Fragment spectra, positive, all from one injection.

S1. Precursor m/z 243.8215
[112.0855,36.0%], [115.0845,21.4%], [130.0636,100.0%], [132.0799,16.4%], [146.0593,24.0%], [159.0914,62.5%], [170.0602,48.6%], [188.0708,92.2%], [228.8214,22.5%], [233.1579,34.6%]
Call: Unassigned. Elutes at 4.3 min.

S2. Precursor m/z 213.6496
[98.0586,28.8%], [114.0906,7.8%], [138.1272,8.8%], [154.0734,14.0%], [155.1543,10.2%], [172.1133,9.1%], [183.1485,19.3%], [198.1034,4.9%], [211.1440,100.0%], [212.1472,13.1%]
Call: Unassigned. Elutes at 4.4 min.

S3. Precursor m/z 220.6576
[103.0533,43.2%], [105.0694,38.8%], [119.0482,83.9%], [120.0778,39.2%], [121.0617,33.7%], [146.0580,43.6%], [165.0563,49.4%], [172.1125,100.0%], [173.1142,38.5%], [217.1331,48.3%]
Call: No annotation. Elutes at 4.6 min.

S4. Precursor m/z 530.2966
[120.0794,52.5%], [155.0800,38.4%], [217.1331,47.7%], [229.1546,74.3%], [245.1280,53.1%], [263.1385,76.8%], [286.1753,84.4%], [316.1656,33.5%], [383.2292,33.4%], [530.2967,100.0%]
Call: Tentatively CC(NC(=O)C(N)C(C)C)C(=O)N1CCCC1C(=O)NC(Cc1ccccc1)C(=O)N1CCCC1C(=O)O or a related isomer (C27H39N5O6, [M+H]+). Likely class: Polypeptides. This scan alone may not settle the call. Confidence 0.50. Elutes at 5.0 min.
Structure candidates for C27H39N5O6 [M+H]+, most likely first: CC(NC(=O)C(N)C(C)C)C(=O)N1CCCC1C(=O)NC(Cc1ccccc1)C(=O)N1CCCC1C(=O)O, p=0.32 | CC(NC(=O)C1CCCN1C(=O)C(N)Cc1ccccc1)C(=O)NC(C(=O)N1CCCC1C(=O)O)C(C)C (in silico), p=0.03 | none of these, p=0.65
Assigned peaks: 530.2967 = C27H40N5O6+ precursor | 316.1656 = C17H22N3O3+ | 217.1331 = C13H17N2O+ | 155.0800 = C7H11N2O2+ | 120.0794 = C8H10N+

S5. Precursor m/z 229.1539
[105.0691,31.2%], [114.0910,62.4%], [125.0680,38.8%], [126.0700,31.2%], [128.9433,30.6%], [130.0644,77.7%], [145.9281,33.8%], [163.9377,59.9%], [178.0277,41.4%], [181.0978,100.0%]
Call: Tentative composition C11H21N2O3+. Possibly formed in the source. Elutes at 5.1 min.

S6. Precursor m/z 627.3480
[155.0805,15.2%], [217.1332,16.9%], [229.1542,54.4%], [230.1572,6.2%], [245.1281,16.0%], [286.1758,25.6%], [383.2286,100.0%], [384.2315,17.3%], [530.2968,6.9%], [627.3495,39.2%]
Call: [M+H]+ of C32H46N6O7; probably Isoleucine, L-prolyl-phenylalanyl-prolylglycyl-prolyl-, CCC(C)C(NC(=O)C1CCCN1C(=O)CNC(=O)C1CCCN1C(=O)C(Cc1ccccc1)NC(=O)C1CCCN1)C(=O)O or a near isomer. Likely class: Polypeptides. Confidence 0.71. Elutes at 5.3 min.
Structure candidates for C32H46N6O7 [M+H]+, most likely first: Isoleucine, L-prolyl-phenylalanyl-prolylglycyl-prolyl-, CCC(C)C(NC(=O)C1CCCN1C(=O)CNC(=O)C1CCCN1C(=O)C(Cc1ccccc1)NC(=O)C1CCCN1)C(=O)O, p=0.71 | CC(C)CC(NC(=O)C1CCCN1C(=O)CNC(=O)C1CCCN1C(=O)C(Cc1ccccc1)NC(=O)C1CCCN1)C(=O)O (in silico), p=0.03 | none of these, p=0.26
Assigned peaks: 627.3495 = C32H47N6O7+ precursor | 530.2968 = C27H40N5O6+ (loss of C5H7NO) | 217.1332 = C13H17N2O+ | 155.0805 = C7H11N2O2+

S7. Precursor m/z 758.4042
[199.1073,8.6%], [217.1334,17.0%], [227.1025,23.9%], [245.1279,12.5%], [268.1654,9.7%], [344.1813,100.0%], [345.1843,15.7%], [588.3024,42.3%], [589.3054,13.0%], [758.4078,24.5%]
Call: C37H56N7O10+; most likely C37H55N7O10 as [M+H]+. No structure assigned. Likely class: Carboxylic acids and derivatives. Confidence 0.88. Elutes at 5.4 min.
Structure candidates for C37H55N7O10 [M+H]+, most likely first: CC(NC(=O)C(N)C(C)C)C(=O)N1CCCC1C(=O)NC(Cc1ccccc1)C(=O)N1CCCC1C(=O)NC(CCC(=O)O)C(=O)NC(C(=O)O)C(C)C (in silico), p=0.22 | none of these, p=0.78
Assigned peaks: 758.4078 = C37H56N7O10+ precursor | 217.1334 = C13H17N2O+ | 199.1073 = C9H15N2O3+

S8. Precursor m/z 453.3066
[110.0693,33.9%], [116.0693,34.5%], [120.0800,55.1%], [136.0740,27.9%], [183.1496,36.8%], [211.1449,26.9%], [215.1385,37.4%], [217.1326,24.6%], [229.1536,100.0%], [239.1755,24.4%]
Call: C23H41N4O5+; most likely C23H40N4O5 as [M+H]+. No structure assigned. This scan alone may not settle the call. Confidence 0.70. Elutes at 5.4 min.
Assigned peaks: 229.1536 = C11H21N2O3+ | 217.1326 = C13H17N2O+ | 211.1449 = C16H19+ | 136.0740 = C8H10NO+ | 120.0800 = C8H10N+ | 116.0693 = C5H10NO2+ | 110.0693 = C5H8N3+

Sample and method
Organism or sample type: Photorhabdus
MS platform: impact
Preparation in this study: Bacterial culture extracts analysed by UPLC-HRMS on a Bruker impact QTOF instrument.
Data set: Xenorhabdus Photorhabdus GoetheUni
MassIVE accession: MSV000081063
